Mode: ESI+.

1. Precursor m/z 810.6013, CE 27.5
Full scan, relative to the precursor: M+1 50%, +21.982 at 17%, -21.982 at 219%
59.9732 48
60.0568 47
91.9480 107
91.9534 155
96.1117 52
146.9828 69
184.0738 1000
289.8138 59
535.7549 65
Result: C46H85NO8P+; most likely C46H84NO8P as [M+H]+. No structure assigned. Retention 18.1 min.
Peak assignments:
  184.0738: C5H15NO4P+

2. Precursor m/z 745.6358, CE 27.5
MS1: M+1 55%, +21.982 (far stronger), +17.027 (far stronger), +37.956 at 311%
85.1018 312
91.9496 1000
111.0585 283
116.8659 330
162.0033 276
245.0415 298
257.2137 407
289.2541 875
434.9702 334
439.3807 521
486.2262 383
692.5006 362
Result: Tentative composition C47H85O6+. Some main peaks are unassigned, so the spectrum may be mixed. Retention 18.3 min.

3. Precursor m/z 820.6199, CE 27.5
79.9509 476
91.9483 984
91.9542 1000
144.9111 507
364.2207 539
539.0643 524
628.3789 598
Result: Tentative composition C46H88NNaO7P+. This ion alone may not settle the call. The spectrum may be mixed. Retention 18.5 min.

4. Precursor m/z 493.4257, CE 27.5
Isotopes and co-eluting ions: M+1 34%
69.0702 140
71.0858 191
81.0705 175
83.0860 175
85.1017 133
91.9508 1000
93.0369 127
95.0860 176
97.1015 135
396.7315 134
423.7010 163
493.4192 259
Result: Tentative composition C31H57O4+. This scan alone may not settle the call. Retention 18.4 min.

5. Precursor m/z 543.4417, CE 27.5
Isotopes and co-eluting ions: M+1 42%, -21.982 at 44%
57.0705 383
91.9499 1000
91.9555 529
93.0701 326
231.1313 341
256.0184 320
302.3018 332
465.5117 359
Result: Ion formula C33H60NaO4+; adduct and structure open. This ion alone may not settle the call. Some main peaks are unassigned, so the spectrum may be mixed. Retention 18.5 min.

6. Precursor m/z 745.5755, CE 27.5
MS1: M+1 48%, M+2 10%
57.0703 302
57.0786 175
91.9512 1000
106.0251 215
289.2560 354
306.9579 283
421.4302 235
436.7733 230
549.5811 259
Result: Ion formula C44H82KO6+; adduct and structure open. This ion alone may not settle the call. Some main peaks are unassigned, so the spectrum may be mixed. Retention 18.2 min.

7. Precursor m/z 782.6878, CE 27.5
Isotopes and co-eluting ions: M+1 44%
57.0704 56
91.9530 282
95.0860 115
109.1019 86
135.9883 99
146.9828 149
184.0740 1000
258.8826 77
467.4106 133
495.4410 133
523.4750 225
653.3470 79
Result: By mass alone: 109.1019 C8H13+, 95.0860 C7H11+, 57.0704 C4H9+. No confident formula. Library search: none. Retention 18.3 min.

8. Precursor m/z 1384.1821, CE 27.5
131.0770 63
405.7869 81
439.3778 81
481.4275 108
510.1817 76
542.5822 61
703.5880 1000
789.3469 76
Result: Ion formula C84H160NaO12+; adduct and structure open. This ion alone may not settle the call. Some main peaks are unassigned, so the spectrum may be mixed. Retention 18.2 min.

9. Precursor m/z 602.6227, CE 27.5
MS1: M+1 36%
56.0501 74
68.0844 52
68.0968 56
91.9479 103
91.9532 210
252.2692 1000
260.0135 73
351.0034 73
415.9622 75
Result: Tentative composition C41H80NO+. This ion alone may not settle the call. Retention 18.0 min.
Peak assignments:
  252.2692: C17H34N+
  56.0501: C3H6N+

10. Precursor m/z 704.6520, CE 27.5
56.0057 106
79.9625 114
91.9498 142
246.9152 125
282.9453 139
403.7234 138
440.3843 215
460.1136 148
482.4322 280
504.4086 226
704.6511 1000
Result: Ion formula C43H87NNaO4+; adduct and structure open. This ion alone may not settle the call. The spectrum may be mixed. Retention 18.0 min.

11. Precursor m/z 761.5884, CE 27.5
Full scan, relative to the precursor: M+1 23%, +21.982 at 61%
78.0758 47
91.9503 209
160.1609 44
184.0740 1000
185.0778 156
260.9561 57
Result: Lipid PC 34:1 (C42H82NO8P, [M+H]+); chains and positions are not fixed. The selected precursor is its M+1 isotope peak. Retention 17.9 min.

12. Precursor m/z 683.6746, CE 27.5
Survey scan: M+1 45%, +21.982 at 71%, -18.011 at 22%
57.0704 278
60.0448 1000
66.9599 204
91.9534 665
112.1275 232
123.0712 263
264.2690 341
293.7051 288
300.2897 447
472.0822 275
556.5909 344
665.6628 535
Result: Tentative composition C43H88NO4+. The selected precursor is its M+1 isotope peak. Retention 18.0 min.

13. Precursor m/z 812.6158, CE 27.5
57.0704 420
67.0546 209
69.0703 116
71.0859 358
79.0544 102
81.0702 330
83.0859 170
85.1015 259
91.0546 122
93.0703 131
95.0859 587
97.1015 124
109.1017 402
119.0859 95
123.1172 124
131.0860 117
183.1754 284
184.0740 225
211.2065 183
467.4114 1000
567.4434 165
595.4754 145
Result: By mass alone: 131.0860 C10H11+, 123.1172 C9H15+, 119.0859 C9H11+, 109.1017 C8H13+, 97.1015 C7H13+, 95.0859 C7H11+, 93.0703 C7H9+, 91.0546 C7H7+, 85.1015 C6H13+, 83.0859 C6H11+, 81.0702 C6H9+, 79.0544 C6H7+, 71.0859 C5H11+, 69.0703 C5H9+, 67.0546 C5H7+, 57.0704 C4H9+. No confident formula. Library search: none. The spectrum may be mixed. Retention 18.2 min.

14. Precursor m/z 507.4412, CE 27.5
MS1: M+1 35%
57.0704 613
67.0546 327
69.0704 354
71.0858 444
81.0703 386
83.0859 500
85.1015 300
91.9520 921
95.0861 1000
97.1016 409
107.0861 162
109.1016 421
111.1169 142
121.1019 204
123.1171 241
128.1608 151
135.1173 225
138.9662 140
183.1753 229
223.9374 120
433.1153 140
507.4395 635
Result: By mass alone: 135.1173 C10H15+, 123.1171 C9H15+, 121.1019 C9H13+, 111.1169 C8H15+, 109.1016 C8H13+, 107.0861 C8H11+, 97.1016 C7H13+, 95.0861 C7H11+, 85.1015 C6H13+, 83.0859 C6H11+, 81.0703 C6H9+, 71.0858 C5H11+, 69.0704 C5H9+, 67.0546 C5H7+, 57.0704 C4H9+. No confident formula. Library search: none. Retention 18.2 min.

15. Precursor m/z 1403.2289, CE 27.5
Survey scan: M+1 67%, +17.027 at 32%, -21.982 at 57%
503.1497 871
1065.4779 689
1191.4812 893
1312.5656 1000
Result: Tentative composition C86H164NO12+. This ion alone may not settle the call. Some main peaks are unassigned, so the spectrum may be mixed. Retention 17.9 min.

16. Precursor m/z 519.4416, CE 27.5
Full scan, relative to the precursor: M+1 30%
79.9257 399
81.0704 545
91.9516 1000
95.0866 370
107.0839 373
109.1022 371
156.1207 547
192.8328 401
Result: Tentative composition C33H59O4+. Possibly formed in the source. Some main peaks are unassigned, so the spectrum may be mixed. Retention 18.3 min.

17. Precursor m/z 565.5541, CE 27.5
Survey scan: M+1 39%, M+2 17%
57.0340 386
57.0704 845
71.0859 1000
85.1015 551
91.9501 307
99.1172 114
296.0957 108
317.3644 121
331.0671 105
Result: Formula candidates: C37H73O3+, score 0.82. The first would be C37H72O3 as [M+H]+. Assuming C37H73O3+: assigned ions: 99.1172 C7H15+, 85.1015 C6H13+, 71.0859 C5H11+, 57.0704 C4H9+, 57.0340 C3H5O+. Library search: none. Retention 17.9 min.

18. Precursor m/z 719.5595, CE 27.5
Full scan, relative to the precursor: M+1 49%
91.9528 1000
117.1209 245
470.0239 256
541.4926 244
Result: Ion formula C42H80KO6+; adduct and structure open. This ion alone may not settle the call. Some main peaks are unassigned, so the spectrum may be mixed. Retention 18.1 min.

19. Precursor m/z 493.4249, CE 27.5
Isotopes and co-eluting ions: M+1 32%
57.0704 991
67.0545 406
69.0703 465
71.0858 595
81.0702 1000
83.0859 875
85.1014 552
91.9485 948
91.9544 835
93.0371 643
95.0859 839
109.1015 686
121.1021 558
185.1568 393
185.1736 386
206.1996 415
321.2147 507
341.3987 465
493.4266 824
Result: Tentative composition C31H57O4+. Retention 18.0 min.
Peak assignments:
  493.4266: precursor
  121.1021: C9H13+
  109.1015: C8H13+
  95.0859: C7H11+
  85.1014: C6H13+
  83.0859: C6H11+
  81.0702: C6H9+
  71.0858: C5H11+
  69.0703: C5H9+
  67.0545: C5H7+
  57.0704: C4H9+

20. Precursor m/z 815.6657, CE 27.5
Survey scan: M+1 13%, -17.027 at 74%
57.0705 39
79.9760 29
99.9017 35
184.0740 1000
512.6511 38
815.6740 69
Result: Probably PC O-38:3, C46H88NO7P, as [M+NH4]+. Retention 18.4 min.
Peak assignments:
  815.6740: precursor
  184.0740: C5H15NO4P+

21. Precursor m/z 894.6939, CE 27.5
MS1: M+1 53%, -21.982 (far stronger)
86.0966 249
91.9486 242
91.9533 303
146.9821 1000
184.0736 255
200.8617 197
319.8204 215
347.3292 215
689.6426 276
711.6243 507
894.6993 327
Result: Tentative composition C52H97NO8P+. This scan alone may not settle the call. Some main peaks are unassigned, so the spectrum may be mixed. Retention 18.2 min.

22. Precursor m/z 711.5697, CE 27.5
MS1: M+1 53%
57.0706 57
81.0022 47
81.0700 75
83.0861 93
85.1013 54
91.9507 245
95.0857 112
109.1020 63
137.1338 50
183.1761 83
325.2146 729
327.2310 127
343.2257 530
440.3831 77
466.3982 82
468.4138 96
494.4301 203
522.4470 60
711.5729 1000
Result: By mass alone: 137.1338 C10H17+, 109.1020 C8H13+, 95.0857 C7H11+, 85.1013 C6H13+, 83.0861 C6H11+, 81.0700 C6H9+, 57.0706 C4H9+. No confident formula. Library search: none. Retention 18.1 min.

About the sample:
Species: Mus musculus
Mass spectrometer: Thermo Q Exactive Orbitrap
Treatment: vehicle
Material: blood plasma
Medium: linoleic acid-enriched diet
Sample: chromatography: Reversed phase; Thermo Acclaim C30 (150 x 2.1mm,3um); sample source: Plasma; diet: LA
Title: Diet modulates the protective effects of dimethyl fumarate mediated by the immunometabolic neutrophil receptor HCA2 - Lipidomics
